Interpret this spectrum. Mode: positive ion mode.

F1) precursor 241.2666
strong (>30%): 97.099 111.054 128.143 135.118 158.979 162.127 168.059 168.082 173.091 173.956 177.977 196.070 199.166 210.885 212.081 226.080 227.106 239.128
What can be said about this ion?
No confident formula. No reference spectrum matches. tR 16.7 min.
